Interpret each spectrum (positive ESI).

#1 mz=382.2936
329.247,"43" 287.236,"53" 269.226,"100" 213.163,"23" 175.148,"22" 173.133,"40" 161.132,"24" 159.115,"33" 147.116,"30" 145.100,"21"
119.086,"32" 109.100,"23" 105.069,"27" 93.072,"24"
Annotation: Tentative composition C22H40NO4+. This scan alone may not settle the call. Confidence 0.86. RT 4.9 min.
Annotated peaks: 329.247 C22H33O2+; 287.236 C20H31O+; 269.226 C20H29+; 175.148 C13H19+; 159.115 C12H15+; 147.116 C11H15+; 145.100 C11H13+; 119.086 C9H11+; 109.100 C8H13+; 105.069 C8H9+

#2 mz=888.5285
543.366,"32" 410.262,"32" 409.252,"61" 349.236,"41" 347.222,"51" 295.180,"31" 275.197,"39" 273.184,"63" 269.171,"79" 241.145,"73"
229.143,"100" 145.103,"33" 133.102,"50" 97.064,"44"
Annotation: Tentative composition C45H78NO16+. Confidence 0.58. RT 4.9 min.
Annotated peaks: 543.366 C33H51O6+; 410.262 C23H38O6+•; 409.252 C30H33O+; 349.236 C21H33O4+; 347.222 C24H29NO+•; 273.184 C18H25O2+; 241.145 C16H19NO+•; 229.143 C12H21O4+; 97.064 C6H9O+

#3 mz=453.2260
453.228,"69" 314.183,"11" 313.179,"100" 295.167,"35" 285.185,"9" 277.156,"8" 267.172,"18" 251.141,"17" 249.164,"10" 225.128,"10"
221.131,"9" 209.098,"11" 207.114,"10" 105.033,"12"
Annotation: Ion C27H33O6+, likely [M+H]+ of C27H32O6; structure open. Confidence 0.81. RT 5.0 min.
Annotated peaks: 453.228 C27H33O6+ (precursor); 313.179 C20H25O3+; 295.167 C20H23O2+; 277.156 C20H21O+; 267.172 C19H23O+; 251.141 C18H19O+; 249.164 C19H21+; 221.131 C17H17+; 207.114 C16H15+; 105.033 C7H5O+

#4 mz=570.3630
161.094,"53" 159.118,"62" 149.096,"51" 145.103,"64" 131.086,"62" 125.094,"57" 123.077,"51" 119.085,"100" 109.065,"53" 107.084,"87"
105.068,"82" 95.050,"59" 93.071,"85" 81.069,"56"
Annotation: Fragments with one fitting formula: 149.096 C10H13O+, 131.086 C10H11+, 119.085 C9H11+, 81.069 C6H9+. Formula: undetermined. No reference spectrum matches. RT 5.0 min.

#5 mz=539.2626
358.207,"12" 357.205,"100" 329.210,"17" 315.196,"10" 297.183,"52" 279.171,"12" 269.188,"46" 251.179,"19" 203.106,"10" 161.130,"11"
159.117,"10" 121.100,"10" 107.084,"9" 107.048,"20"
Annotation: Ion C31H39O8+, likely [M+H]+ of C31H38O8; structure open. Likely class: Prenol lipids. Confidence 0.80. RT 5.0 min.
Annotated peaks: 357.205 C22H29O4+; 329.210 C21H29O3+; 297.183 C20H25O2+; 279.171 C20H23O+; 269.188 C19H25O+; 251.179 C19H23+; 203.106 C13H15O2+; 107.084 C8H11+; 107.048 C7H7O+

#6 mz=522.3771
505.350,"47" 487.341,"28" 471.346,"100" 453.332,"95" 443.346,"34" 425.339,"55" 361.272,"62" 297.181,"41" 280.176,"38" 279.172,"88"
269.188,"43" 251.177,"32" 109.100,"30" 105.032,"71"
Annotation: Ion C30H52NO6+, likely [M+NH4]+ of C30H48O6; structure open. RT 5.0 min.

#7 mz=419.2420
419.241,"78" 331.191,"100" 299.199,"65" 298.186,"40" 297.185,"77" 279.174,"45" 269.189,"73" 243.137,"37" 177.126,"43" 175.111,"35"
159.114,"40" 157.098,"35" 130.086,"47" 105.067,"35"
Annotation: Tentative composition C24H35O6+. RT 5.1 min.

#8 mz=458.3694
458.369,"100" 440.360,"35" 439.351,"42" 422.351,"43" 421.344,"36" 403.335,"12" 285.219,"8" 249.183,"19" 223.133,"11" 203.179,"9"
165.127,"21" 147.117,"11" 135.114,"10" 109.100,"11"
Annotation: Tentative composition C30H49O3+. The selected precursor is its M+1 isotope peak. Confidence 0.72. RT 5.1 min.

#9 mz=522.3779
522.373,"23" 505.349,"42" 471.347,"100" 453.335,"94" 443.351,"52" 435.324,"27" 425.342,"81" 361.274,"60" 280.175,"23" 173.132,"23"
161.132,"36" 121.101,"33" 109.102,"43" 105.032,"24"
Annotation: The ion is C30H52NO6+. Confidence 0.98. RT 5.1 min.
Annotated peaks: 522.373 C30H52NO6+ (precursor); 505.349 C30H49O6+; 443.351 C29H47O3+; 425.342 C29H45O2+; 361.274 C23H37O3+; 280.175 C12H26NO6+; 173.132 C13H17+; 109.102 C8H13+

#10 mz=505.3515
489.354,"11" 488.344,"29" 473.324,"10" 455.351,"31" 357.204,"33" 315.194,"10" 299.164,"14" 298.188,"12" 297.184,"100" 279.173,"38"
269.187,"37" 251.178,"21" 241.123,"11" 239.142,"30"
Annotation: Ion C30H49O6+, likely [M+H]+ of C30H48O6; structure open. Some main peaks are unassigned, so the spectrum may be mixed. RT 5.1 min.

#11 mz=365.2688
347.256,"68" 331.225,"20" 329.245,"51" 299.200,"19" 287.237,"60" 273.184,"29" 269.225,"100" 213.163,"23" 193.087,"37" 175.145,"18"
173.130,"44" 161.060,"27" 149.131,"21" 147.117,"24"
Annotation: Ion C22H37O4+, likely [M+H]+ of C22H36O4; structure open. Confidence 0.85. RT 5.2 min.
Annotated peaks: 347.256 C22H35O3+; 331.225 C21H31O3+; 329.245 C22H33O2+; 299.200 C20H27O2+; 287.237 C20H31O+; 269.225 C20H29+; 161.060 C10H9O2+

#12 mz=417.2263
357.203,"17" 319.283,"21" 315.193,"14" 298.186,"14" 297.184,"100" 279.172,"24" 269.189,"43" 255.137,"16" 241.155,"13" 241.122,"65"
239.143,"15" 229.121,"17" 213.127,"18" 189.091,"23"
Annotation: Ion C24H33O6+, likely [M+H]+ of C24H32O6; structure open. Confidence 0.79. RT 5.3 min.
Annotated peaks: 357.203 C22H29O4+; 315.193 C20H27O3+; 297.184 C20H25O2+; 279.172 C20H23O+; 269.189 C19H25O+; 255.137 C17H19O2+; 241.122 C16H17O2+; 239.143 C17H19O+; 229.121 C15H17O2+; 213.127 C15H17O+; 189.091 C12H13O2+

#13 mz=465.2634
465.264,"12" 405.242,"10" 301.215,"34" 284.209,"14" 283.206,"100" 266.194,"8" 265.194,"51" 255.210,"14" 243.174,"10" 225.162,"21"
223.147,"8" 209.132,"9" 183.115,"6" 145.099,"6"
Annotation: The ion is C29H37O5+. Confidence 0.98. RT 5.3 min.
Annotated peaks: 465.264 C29H37O5+ (precursor); 405.242 C27H33O3+; 301.215 C20H29O2+; 265.194 C20H25+; 255.210 C19H27+; 243.174 C17H23O+; 225.162 C17H21+; 223.147 C17H19+; 209.132 C16H17+; 183.115 C14H15+; 145.099 C11H13+

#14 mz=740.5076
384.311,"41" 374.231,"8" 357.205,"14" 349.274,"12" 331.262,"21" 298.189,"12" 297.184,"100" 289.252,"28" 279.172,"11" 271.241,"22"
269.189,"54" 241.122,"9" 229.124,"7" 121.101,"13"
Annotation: Tentative composition C44H70NO8+. Confidence 0.52. RT 5.3 min.
Annotated peaks: 384.311 C22H42NO4+; 374.231 C22H32NO4+; 357.205 C22H29O4+; 331.262 C22H35O2+; 297.184 C20H25O2+; 289.252 C20H33O+; 279.172 C20H23O+; 271.241 C20H31+; 269.189 C19H25O+; 241.122 C16H17O2+

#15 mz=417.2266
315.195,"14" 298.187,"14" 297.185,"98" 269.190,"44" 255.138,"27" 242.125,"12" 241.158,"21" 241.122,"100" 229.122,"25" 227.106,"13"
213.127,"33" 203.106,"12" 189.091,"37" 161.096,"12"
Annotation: Ion C24H33O6+, likely [M+H]+ of C24H32O6; structure open. Confidence 0.80. RT 5.4 min.
Annotated peaks: 315.195 C20H27O3+; 297.185 C20H25O2+; 269.190 C19H25O+; 255.138 C17H19O2+; 241.158 C17H21O+; 241.122 C16H17O2+; 229.122 C15H17O2+; 227.106 C15H15O2+; 213.127 C15H17O+; 203.106 C13H15O2+; 189.091 C12H13O2+

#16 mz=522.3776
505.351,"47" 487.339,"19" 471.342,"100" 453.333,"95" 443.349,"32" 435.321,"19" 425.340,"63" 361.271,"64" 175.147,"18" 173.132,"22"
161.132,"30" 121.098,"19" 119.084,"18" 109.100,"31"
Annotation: The ion is C30H52NO6+. Confidence 0.98. RT 5.4 min.
Annotated peaks: 505.351 C30H49O6+; 487.339 C30H47O5+; 443.349 C29H47O3+; 425.340 C29H45O2+; 361.271 C23H37O3+; 175.147 C13H19+; 173.132 C13H17+; 109.100 C8H13+

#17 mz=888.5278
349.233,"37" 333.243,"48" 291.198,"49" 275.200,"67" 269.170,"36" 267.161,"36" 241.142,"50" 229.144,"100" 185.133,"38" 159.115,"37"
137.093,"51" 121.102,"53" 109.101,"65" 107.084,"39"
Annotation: Fragments with one fitting formula: 159.115 C12H15+, 109.101 C8H13+. Formula: undetermined. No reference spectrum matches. RT 5.4 min.

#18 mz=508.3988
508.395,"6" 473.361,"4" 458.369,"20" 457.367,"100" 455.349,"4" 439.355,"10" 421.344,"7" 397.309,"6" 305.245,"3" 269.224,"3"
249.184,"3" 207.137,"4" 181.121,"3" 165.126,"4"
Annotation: Ion C30H54NO5+, likely [M+NH4]+ of C30H50O5; structure open. RT 5.4 min.

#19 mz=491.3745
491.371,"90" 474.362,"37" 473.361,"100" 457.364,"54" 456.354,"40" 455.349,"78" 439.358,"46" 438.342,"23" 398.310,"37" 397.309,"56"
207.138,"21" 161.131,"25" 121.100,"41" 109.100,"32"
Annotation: Ion C30H51O5+, likely [M+H]+ of C30H50O5; structure open. Confidence 0.76. RT 5.4 min.
Annotated peaks: 491.371 C30H51O5+ (precursor); 473.361 C30H49O4+; 455.349 C30H47O3+; 397.309 C27H41O2+; 109.100 C8H13+

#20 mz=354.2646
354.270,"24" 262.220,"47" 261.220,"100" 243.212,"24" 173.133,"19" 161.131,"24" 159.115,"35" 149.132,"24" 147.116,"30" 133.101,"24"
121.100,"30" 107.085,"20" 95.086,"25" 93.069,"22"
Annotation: Ion C20H36NO4+, likely [M+NH4]+ of C20H32O4; structure open. Confidence 0.83. RT 5.4 min.
Annotated peaks: 261.220 C18H29O+; 159.115 C12H15+; 147.116 C11H15+; 107.085 C8H11+; 95.086 C7H11+; 93.069 C7H9+

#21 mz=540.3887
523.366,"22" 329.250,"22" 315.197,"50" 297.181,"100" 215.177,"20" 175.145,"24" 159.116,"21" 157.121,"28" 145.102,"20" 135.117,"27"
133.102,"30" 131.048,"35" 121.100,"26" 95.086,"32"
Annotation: Tentative composition C30H54NO7+. Confidence 0.54. RT 5.4 min.
Annotated peaks: 297.181 C20H25O2+; 215.177 C16H23+; 159.116 C12H15+; 157.121 C9H17O2+; 135.117 C10H15+; 131.048 C9H7O+; 95.086 C7H11+

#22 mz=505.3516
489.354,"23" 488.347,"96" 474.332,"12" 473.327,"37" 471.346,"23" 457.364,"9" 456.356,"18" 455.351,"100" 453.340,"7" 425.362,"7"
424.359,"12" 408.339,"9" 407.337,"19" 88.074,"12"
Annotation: Ion C30H49O6+, likely [M+H]+ of C30H48O6; structure open. RT 5.5 min.

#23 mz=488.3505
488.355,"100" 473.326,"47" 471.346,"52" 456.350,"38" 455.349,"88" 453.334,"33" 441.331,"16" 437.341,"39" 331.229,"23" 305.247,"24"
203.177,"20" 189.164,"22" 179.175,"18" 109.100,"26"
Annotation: Fragments with one fitting formula: 109.100 C8H13+. Formula: undetermined. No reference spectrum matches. RT 5.5 min.

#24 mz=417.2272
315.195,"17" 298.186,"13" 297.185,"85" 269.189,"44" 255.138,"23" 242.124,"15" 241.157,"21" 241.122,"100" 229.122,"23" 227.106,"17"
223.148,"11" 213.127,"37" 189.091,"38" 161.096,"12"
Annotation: Ion C24H33O6+, likely [M+H]+ of C24H32O6; structure open. Confidence 0.80. RT 5.5 min.
Annotated peaks: 315.195 C20H27O3+; 297.185 C20H25O2+; 269.189 C19H25O+; 255.138 C17H19O2+; 241.157 C17H21O+; 241.122 C16H17O2+; 229.122 C15H17O2+; 227.106 C15H15O2+; 223.148 C17H19+; 213.127 C15H17O+; 189.091 C12H13O2+

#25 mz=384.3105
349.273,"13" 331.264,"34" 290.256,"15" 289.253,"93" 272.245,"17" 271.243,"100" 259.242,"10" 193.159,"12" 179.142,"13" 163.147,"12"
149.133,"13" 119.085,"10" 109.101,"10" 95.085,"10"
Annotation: Precursor loses H2O + NH3 to 349.273. Fragments with one fitting formula: 163.147 C12H19+, 119.085 C9H11+, 109.101 C8H13+, 95.085 C7H11+. Formula: undetermined. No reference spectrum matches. RT 5.6 min.

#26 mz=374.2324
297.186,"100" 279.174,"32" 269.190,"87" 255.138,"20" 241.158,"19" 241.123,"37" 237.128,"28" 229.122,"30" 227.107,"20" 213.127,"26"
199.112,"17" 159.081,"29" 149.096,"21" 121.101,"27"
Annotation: Fragments with one fitting formula: 149.096 C10H13O+. Formula: undetermined. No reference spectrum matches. RT 5.6 min.

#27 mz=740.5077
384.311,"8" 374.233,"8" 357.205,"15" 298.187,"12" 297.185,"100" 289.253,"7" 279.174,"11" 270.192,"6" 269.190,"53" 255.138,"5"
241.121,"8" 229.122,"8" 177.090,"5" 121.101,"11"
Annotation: Tentative composition C44H70NO8+. Confidence 0.52. RT 5.6 min.
Annotated peaks: 384.311 C22H42NO4+; 357.205 C22H29O4+; 297.185 C20H25O2+; 289.253 C20H33O+; 279.174 C20H23O+; 269.190 C19H25O+; 255.138 C17H19O2+; 241.121 C16H17O2+; 229.122 C15H17O2+; 177.090 C11H13O2+

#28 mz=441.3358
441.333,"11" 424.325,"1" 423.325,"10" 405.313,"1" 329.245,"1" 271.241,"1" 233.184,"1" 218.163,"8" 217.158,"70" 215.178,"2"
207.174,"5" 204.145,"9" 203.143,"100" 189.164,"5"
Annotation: Ion C29H45O3+, likely [M+H]+ of C29H44O3; structure open. Confidence 0.74. RT 5.6 min.
Possible structures for C29H44O3 [M+H]+ (probability): CC1(C)CCC2=C(C1)C1=CCC3C4(C)CCC(O)C(C)(CO)C4CCC3(C)C1(C)CC2=O (in silico): 0.11; CC1(C)CCC2=C(C1)C1(C)CCC3C(C)(CCC4C(C)(C)C(O)C(O)CC34C)C1=CC2=O: 0.04; something else: 0.85
Annotated peaks: 441.333 C29H45O3+ (precursor); 423.325 C29H43O2+; 217.158 C15H21O+; 207.174 C14H23O+; 203.143 C14H19O+

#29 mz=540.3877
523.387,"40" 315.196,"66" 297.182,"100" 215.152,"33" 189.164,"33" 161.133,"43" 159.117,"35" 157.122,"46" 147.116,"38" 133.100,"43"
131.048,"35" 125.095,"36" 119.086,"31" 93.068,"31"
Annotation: The ion is C30H54NO7+. This scan alone may not settle the call. Confidence 0.92. RT 5.6 min.
Annotated peaks: 523.387 C30H53NO6+•; 297.182 C20H25O2+; 189.164 C14H21+; 157.122 C9H17O2+; 147.116 C11H15+; 131.048 C9H7O+; 125.095 C8H13O+; 93.068 C7H9+

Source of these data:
Sample origin: Euphorbia lathyris
MS platform: Maxis II q-TOF
Study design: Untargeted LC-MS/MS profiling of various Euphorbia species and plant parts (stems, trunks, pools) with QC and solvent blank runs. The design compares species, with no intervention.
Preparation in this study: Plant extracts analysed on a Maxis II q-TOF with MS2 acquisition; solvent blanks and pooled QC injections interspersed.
Data set: Various plant parts
Tags: Euphorbia, LC-MS
Repository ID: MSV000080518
